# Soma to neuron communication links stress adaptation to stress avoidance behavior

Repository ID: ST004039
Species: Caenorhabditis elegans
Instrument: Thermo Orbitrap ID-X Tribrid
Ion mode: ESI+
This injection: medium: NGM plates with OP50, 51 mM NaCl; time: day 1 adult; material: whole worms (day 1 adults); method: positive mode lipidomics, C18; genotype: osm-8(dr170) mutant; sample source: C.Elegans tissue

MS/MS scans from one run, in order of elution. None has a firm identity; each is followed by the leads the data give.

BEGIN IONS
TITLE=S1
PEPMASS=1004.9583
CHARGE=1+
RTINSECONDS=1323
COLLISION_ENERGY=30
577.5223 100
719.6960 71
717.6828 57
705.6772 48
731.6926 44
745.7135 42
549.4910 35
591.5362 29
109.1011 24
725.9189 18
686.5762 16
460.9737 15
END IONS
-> Tentative composition C64H126NO6+.

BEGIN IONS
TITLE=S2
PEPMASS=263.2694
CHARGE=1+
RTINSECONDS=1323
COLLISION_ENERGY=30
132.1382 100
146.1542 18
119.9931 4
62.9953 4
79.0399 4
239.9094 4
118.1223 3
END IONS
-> Tentative composition C14H35N2O2+. A better scan would help confirm this.
Annotated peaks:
m/z 132.1382 C7H18NO+
m/z 146.1542 C8H20NO+

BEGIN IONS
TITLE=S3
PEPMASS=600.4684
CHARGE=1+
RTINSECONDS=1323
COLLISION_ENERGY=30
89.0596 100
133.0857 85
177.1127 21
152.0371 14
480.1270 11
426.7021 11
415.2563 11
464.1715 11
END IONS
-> Tentatively Polidocanol, CCCCCCCCCCCCOCCOCCOCCOCCOCCOCCOCCOCCOCCO or a related isomer (C30H62O10, [M+NH4]+). Likely class: Organooxygen compounds.
Annotated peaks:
m/z 89.0596 C4H9O2+
m/z 133.0857 C6H13O3+
m/z 177.1127 C8H17O4+
Structure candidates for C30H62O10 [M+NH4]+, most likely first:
0.70 Polidocanol, CCCCCCCCCCCCOCCOCCOCCOCCOCCOCCOCCOCCOCCO
0.30 something else
